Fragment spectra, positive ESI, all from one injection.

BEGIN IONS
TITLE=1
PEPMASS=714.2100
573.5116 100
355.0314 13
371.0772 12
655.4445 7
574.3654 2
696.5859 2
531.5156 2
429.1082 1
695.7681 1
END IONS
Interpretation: Reads as siloxane background ion. This scan alone may not settle the call. (p = 0.93). Eluted at 46.3 min.

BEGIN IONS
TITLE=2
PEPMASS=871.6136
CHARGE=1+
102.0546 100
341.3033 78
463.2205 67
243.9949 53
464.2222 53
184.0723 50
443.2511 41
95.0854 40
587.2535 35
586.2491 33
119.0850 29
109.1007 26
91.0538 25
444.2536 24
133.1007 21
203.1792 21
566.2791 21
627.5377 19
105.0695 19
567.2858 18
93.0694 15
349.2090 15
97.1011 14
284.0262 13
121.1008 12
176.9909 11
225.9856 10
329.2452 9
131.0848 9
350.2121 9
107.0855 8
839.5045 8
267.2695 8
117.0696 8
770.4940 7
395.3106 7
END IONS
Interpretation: Fragments with one fitting formula: 133.1007 C10H13+, 131.0848 C10H11+, 121.1008 C9H13+, 119.0850 C9H11+, 117.0696 C9H9+, 109.1007 C8H13+, 107.0855 C8H11+, 105.0695 C8H9+, 102.0546 C4H8NO2+, 97.1011 C7H13+, 95.0854 C7H11+, 93.0694 C7H9+, 91.0538 C7H7+. Eluted at 46.5 min.

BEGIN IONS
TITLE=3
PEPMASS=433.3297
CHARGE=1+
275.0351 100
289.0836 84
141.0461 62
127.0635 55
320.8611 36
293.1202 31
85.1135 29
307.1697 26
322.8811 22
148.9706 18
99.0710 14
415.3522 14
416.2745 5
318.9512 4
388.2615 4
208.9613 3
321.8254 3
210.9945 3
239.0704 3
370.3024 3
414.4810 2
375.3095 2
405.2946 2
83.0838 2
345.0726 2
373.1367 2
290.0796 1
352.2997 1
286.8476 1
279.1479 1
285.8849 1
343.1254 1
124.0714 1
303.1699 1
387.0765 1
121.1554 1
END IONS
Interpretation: Best ion formula, uncertain: C27H45O4+. The call may need more than this one scan. Much of the strong signal is not assigned to this ion. Eluted at 46.6 min.

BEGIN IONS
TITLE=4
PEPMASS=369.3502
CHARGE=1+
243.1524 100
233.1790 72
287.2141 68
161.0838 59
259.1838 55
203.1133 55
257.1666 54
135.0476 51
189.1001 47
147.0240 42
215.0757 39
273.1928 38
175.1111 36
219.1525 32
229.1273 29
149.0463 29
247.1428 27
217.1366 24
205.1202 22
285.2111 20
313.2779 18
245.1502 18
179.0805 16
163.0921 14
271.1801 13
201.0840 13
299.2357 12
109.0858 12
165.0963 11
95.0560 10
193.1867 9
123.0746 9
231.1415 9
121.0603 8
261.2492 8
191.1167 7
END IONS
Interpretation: The ion is C27H45+. This scan alone may not settle the call. Much of the strong signal is not assigned to this ion. Eluted at 46.9 min.

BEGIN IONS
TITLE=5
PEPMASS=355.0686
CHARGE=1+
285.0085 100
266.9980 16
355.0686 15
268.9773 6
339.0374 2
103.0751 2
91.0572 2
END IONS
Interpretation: Reads as siloxane background ion. (p = 0.95). Eluted at 47.1 min.

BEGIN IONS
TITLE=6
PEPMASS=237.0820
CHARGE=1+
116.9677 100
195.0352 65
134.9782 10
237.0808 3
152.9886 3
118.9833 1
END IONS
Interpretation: Probably not a sample metabolite as such: calcium adduct ion, CaC8H21O3S+. (p = 0.93). Eluted at 47.4 min.

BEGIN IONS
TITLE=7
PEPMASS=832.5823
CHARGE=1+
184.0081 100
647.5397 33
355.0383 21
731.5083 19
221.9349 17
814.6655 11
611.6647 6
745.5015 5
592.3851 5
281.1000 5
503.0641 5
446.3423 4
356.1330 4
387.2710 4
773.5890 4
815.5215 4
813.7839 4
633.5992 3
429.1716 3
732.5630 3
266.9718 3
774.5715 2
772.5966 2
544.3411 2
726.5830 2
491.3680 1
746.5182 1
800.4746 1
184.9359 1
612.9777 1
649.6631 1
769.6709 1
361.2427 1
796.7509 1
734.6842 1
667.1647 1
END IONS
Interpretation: Best ion formula, uncertain: C48H83NO8P+. Eluted at 47.6 min.

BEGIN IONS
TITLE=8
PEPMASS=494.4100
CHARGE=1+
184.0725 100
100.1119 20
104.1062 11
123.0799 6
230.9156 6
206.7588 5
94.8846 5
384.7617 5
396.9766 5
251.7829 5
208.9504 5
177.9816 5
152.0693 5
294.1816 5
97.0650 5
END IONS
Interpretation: Fragments with one fitting formula: 104.1062 C5H14NO+, 100.1119 C6H14N+. Eluted at 47.7 min.

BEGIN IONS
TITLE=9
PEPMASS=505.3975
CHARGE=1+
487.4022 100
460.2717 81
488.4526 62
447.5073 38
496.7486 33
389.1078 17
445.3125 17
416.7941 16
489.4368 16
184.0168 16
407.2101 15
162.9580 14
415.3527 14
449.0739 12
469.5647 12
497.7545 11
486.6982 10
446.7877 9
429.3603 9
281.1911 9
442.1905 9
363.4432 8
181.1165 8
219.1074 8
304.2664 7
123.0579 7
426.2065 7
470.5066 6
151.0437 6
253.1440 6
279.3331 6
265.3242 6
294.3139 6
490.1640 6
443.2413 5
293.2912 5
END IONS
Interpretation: Best ion formula, uncertain: C30H53N2O4+. This scan alone may not settle the call. Much of the strong signal is not assigned to this ion. Eluted at 47.7 min.

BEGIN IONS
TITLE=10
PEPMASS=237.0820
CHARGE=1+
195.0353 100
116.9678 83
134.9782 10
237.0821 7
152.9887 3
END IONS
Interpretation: Probably not a sample metabolite as such: calcium adduct ion, CaC8H21O3S+. (p = 0.93). Eluted at 48.4 min.

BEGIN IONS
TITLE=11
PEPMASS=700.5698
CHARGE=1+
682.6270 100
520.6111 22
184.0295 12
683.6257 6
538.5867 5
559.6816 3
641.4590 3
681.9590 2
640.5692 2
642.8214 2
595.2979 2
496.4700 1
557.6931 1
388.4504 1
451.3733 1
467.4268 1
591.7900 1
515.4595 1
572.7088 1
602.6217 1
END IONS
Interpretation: Best ion formula, uncertain: C40H78NO8+. This scan alone may not settle the call. Much of the strong signal is not assigned to this ion. Eluted at 48.6 min.

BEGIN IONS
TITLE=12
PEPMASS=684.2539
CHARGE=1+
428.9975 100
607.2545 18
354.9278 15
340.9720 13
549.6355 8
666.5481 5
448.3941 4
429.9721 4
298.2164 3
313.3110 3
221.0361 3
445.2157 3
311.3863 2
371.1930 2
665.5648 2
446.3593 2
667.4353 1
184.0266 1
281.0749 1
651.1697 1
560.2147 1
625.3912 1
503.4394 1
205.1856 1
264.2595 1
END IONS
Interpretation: Reads as siloxane background ion. This scan alone may not settle the call. (p = 0.93). Eluted at 49.4 min.

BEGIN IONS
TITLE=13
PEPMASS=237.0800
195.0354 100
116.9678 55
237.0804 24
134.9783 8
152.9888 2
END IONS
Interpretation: Probably not a sample metabolite as such: calcium adduct ion, CaC8H21O3S+. (p = 0.93). Eluted at 49.6 min.

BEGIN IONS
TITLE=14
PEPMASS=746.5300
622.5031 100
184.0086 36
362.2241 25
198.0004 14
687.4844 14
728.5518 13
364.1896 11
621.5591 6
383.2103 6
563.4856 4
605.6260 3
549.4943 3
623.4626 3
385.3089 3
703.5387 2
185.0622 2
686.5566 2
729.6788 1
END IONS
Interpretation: Ion C40H77NO9P+, likely [M+H]+ of C40H76NO9P; structure open. Class: Glycerophospholipids. This scan alone may not settle the call. (p = 0.81). Eluted at 49.7 min.
Annotated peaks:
  687.4844 C37H70NO8P+•
  622.5031 C37H68NO6+
  364.1896 C23H26NO3+

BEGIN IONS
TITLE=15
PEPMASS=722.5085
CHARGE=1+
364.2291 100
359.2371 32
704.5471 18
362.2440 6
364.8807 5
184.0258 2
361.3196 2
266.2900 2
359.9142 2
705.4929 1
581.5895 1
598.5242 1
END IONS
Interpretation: The ion is C41H73NO7P+. Class: Glycerophospholipids. This scan alone may not settle the call. (p = 0.98). Eluted at 49.7 min.
Annotated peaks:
  362.2440 C18H37NO4P+
  359.2371 C26H31O+

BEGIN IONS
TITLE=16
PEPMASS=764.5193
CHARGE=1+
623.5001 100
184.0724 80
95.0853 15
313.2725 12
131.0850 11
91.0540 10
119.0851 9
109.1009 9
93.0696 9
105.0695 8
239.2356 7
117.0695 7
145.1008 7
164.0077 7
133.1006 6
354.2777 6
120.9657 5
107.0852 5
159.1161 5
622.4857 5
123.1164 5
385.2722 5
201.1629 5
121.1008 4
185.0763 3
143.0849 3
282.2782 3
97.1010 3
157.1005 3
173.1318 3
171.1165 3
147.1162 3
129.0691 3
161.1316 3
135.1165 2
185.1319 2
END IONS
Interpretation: The ion is C43H75NO8P+. Class: Glycerophospholipids. (p = 1.00). Eluted at 50.1 min.
Annotated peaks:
  385.2722 C25H37O3+
  354.2777 C24H36NO+
  313.2725 C19H37O3+
  239.2356 C16H31O+
  201.1629 C15H21+
  184.0724 C5H15NO4P+
  159.1161 C12H15+
  145.1008 C11H13+
  133.1006 C10H13+
  131.0850 C10H11+
  123.1164 C9H15+
  121.1008 C9H13+
  119.0851 C9H11+
  117.0695 C9H9+
  109.1009 C8H13+
  107.0852 C8H11+
  105.0695 C8H9+
  95.0853 C7H11+
  93.0696 C7H9+
  91.0540 C7H7+

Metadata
Sample origin: Mus musculus
MS platform: LTQ Orbitrap Velos
Method: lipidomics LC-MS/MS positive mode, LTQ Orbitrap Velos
Time: 2 days
Material: lung
Study: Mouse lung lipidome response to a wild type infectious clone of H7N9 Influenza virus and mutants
Tags: omics, lipidomics, H7N9
